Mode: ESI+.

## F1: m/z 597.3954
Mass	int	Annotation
597.394	100	C40H53O4+ (precursor)
203.180	50	C15H23+
119.086	32	C9H11+
147.117	30	C11H15+
461.269	30	C30H37O4+
109.102	27	C8H13+
259.097	25	C15H15O4+
95.086	25	C7H11+
105.070	25	C8H9+
81.070	24	C6H9+
Interpretation: Ion formula probably C40H53O4+. It comes off at 868 s.

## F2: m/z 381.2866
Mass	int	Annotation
381.287	100	C20H37N4O3+ (precursor)
291.169	22
126.092	21	C7H12NO+
336.228	21	C18H30N3O3+ (loss of C2H7N)
234.114	19
84.081	14	C5H10N+
86.097	12	C5H12N+
112.076	11	C6H10NO+
236.129	5	C13H18NO3+
279.170	5	C15H23N2O3+
Interpretation: Ion formula probably C20H37N4O3+. A better scan would help confirm this. It comes off at 868 s.

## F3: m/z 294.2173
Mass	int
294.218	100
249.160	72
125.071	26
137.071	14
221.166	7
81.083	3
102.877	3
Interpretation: Neutral losses: C2H7N to 249.160. Candidate ion formulas, none certain: C16H28N3O2+ 0.61. Assuming C16H28N3O2+: assigned ions: 249.160 C14H21N2O2+, 221.166 C13H21N2O+, 137.071 C7H9N2O+, 125.071 C6H9N2O+. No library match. It comes off at 873 s.

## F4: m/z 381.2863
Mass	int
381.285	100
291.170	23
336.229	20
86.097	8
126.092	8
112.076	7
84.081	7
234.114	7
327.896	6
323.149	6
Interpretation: Ion formula probably C20H37N4O3+. A better scan would help confirm this. It comes off at 877 s.

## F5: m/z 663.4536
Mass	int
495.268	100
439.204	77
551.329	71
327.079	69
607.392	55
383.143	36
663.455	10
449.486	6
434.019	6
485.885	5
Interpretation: Neutral losses: C4H8 to 607.392. Candidate ion formulas, none certain: C42H64O4P+ 0.53. If right, neutral C42H63O4P, [M+H]+. Assuming C42H64O4P+: assigned ions: 607.392 C38H56O4P+, 551.329 C34H48O4P+, 495.268 C30H40O4P+, 439.204 C26H32O4P+, 383.143 C22H24O4P+, 327.079 C18H16O4P+. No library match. It comes off at 881 s.

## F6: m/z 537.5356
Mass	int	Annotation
282.279	100	C18H36NO+
281.295	21	C18H37N2+
299.306	15	C18H39N2O+
Interpretation: [M+H]+ of C34H68N2O2; probably N-[2-(hexadecanoylamino)ethyl]hexadecanamide, CCCCCCCCCCCCCCCC(=O)NCCNC(=O)CCCCCCCCCCCCCCC or a near isomer. Class: Fatty Acyls. It comes off at 882 s.
Candidates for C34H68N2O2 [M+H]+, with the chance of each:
- N-[2-(hexadecanoylamino)ethyl]hexadecanamide, CCCCCCCCCCCCCCCC(=O)NCCNC(=O)CCCCCCCCCCCCCCC (0.73)
- 2-hexyl-N-[2-(2-hexyldecanoylamino)ethyl]decanamide, CCCCCCCCC(CCCCCC)C(=O)NCCNC(=O)C(CCCCCC)CCCCCCCC (0.04)
- something else (0.23)

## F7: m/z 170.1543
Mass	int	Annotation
128.144	100	C8H18N+ (loss of C2H2O)
170.154	46	C10H20NO+ (precursor)
111.117	21	C8H15+ (loss of C2H5NO)
Interpretation: Likely formula C10H19NO ([M+H]+, ion C10H20NO+). It comes off at 892 s.
Candidates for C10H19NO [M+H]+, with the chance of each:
- 1-(azonan-1-yl)ethanone, CC(=O)N1CCCCCCCC1 (0.37)
- something else (0.63)

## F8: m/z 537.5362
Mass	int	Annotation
282.279	100	C18H36NO+
281.295	29	C18H37N2+
299.305	17	C18H39N2O+
537.536	6	C34H69N2O2+ (precursor)
Interpretation: [M+H]+ of C34H68N2O2; probably N-[2-(hexadecanoylamino)ethyl]hexadecanamide, CCCCCCCCCCCCCCCC(=O)NCCNC(=O)CCCCCCCCCCCCCCC or a near isomer. Class: Fatty Acyls. It comes off at 899 s.
Candidates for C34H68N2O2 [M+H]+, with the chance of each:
- N-[2-(hexadecanoylamino)ethyl]hexadecanamide, CCCCCCCCCCCCCCCC(=O)NCCNC(=O)CCCCCCCCCCCCCCC (0.73)
- 2-hexyl-N-[2-(2-hexyldecanoylamino)ethyl]decanamide, CCCCCCCCC(CCCCCC)C(=O)NCCNC(=O)C(CCCCCC)CCCCCCCC (0.04)
- something else (0.23)

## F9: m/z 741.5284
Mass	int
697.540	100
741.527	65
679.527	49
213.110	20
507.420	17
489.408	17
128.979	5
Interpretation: Neutral losses: CO2 to 697.540. Candidate ion formulas, none certain: C43H74NaO8+ 0.23. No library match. It comes off at 905 s.

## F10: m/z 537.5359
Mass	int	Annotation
282.279	100	C18H36NO+
281.295	21	C18H37N2+
299.306	13	C18H39N2O+
537.535	8	C34H69N2O2+ (precursor)
Interpretation: [M+H]+ of C34H68N2O2; probably N-[2-(hexadecanoylamino)ethyl]hexadecanamide, CCCCCCCCCCCCCCCC(=O)NCCNC(=O)CCCCCCCCCCCCCCC or a near isomer. Class: Fatty Acyls. It comes off at 908 s.
Candidates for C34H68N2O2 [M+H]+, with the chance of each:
- N-[2-(hexadecanoylamino)ethyl]hexadecanamide, CCCCCCCCCCCCCCCC(=O)NCCNC(=O)CCCCCCCCCCCCCCC (0.72)
- 2-hexyl-N-[2-(2-hexyldecanoylamino)ethyl]decanamide, CCCCCCCCC(CCCCCC)C(=O)NCCNC(=O)C(CCCCCC)CCCCCCCC (0.04)
- something else (0.24)

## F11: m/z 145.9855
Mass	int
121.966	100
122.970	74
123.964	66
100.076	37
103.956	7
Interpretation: Reads as inorganic or metal-containing ion. It comes off at 915 s.

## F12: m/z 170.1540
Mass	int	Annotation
128.143	100	C8H18N+ (loss of C2H2O)
170.154	44	C10H20NO+ (precursor)
111.117	15	C8H15+ (loss of C2H5NO)
Interpretation: Likely formula C10H19NO ([M+H]+, ion C10H20NO+). It comes off at 918 s.

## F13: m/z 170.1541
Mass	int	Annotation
128.143	100	C8H18N+ (loss of C2H2O)
170.155	33	C10H20NO+ (precursor)
111.117	15	C8H15+ (loss of C2H5NO)
Interpretation: Likely formula C10H19NO ([M+H]+, ion C10H20NO+). It comes off at 927 s.

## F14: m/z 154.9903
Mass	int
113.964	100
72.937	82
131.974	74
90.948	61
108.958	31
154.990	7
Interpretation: Reads as inorganic or metal-containing ion. It comes off at 932 s.

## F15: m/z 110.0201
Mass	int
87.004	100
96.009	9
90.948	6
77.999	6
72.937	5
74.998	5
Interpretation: Probably not a sample metabolite as such: magnesium adduct ion, MgC2H4N3O+. It comes off at 933 s.

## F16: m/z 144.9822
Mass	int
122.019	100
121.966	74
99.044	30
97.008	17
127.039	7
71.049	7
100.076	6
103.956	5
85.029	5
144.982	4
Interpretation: Reads as inorganic or metal-containing ion. A better scan would help confirm this. It comes off at 934 s.

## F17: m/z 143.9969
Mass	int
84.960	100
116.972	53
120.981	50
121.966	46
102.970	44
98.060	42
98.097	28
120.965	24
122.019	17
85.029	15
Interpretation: Reads as inorganic or metal-containing ion. A better scan would help confirm this. It comes off at 934 s.

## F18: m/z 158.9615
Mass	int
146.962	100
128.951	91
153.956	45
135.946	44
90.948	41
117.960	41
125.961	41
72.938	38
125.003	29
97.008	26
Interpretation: Reads as inorganic or metal-containing ion. It comes off at 936 s.

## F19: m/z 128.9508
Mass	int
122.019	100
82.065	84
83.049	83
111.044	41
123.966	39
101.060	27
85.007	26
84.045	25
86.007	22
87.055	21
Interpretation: Formula: undetermined. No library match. It comes off at 937 s.

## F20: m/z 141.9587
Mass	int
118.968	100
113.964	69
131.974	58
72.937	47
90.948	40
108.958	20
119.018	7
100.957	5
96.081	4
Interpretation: Reads as inorganic or metal-containing ion. It comes off at 938 s.

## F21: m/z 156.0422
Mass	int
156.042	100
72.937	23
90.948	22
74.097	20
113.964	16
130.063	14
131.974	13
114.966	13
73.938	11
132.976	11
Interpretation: Reads as inorganic or metal-containing ion. A better scan would help confirm this. It comes off at 938 s.

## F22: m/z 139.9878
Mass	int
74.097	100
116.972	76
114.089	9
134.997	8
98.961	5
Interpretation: Reads as inorganic or metal-containing ion. A better scan would help confirm this. It comes off at 939 s.

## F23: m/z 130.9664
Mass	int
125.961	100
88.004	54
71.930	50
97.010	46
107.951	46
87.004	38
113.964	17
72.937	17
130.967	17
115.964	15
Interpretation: Probably not a sample metabolite as such: iron adduct ion, FeC2H5NO2+. It comes off at 940 s.

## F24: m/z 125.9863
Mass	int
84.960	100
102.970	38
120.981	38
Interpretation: Probably not a sample metabolite as such: calcium adduct ion, CaC3H4NO2+. It comes off at 941 s.

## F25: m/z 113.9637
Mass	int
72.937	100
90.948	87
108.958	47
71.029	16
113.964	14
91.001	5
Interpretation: Probably not a sample metabolite as such: iron adduct ion, FeC2H4NO+. It comes off at 941 s.

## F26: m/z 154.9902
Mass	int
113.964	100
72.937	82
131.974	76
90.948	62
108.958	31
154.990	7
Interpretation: Reads as inorganic or metal-containing ion. It comes off at 942 s.

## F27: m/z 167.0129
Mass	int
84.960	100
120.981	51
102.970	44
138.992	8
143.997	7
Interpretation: Reads as inorganic or metal-containing ion. It comes off at 943 s.

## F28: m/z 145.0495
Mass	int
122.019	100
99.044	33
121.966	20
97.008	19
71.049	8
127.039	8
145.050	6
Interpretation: Ion formula C6H9O4+; adduct and structure open. Much of the strong signal is not assigned to this ion. It comes off at 944 s.

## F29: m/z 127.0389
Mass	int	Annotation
127.039	100	C6H7O3+ (precursor)
99.044	14	C5H7O2+ (loss of CO)
71.050	12	C4H7O+ (loss of C2O2)
81.034	11	C5H5O+ (loss of CH2O2)
109.029	11	C6H5O2+ (loss of H2O)
84.960	6
120.981	3
85.963	3
102.970	2
85.029	2	C4H5O2+ (loss of C2H2O)
Interpretation: Ion formula C6H7O3+; adduct and structure open. A better scan would help confirm this. It comes off at 944 s.

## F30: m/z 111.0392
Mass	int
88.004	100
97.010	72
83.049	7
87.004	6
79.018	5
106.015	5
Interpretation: Formula: undetermined. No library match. It comes off at 944 s.

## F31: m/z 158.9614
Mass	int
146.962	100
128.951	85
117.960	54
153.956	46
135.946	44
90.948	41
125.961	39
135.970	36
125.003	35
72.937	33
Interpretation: Reads as inorganic or metal-containing ion. It comes off at 945 s.

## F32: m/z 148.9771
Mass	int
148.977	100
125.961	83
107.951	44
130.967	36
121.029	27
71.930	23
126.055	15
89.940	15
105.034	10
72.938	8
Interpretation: Probably not a sample metabolite as such: iron adduct ion, FeC2H7NO3+. It comes off at 947 s.

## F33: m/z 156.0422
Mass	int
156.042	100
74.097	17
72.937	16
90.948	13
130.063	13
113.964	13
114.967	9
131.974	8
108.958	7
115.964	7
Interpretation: Reads as inorganic or metal-containing ion. A better scan would help confirm this. It comes off at 947 s.

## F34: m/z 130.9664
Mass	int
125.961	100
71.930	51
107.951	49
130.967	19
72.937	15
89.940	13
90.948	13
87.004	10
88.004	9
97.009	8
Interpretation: Reads as inorganic or metal-containing ion. It comes off at 949 s.

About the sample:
Acquired on: Q Exactive
Study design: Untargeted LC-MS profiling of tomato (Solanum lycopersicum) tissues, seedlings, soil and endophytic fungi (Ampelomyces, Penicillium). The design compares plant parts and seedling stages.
Run type: blank
Method: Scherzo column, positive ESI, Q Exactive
Data set: Tomato Endophyte Positive Mode
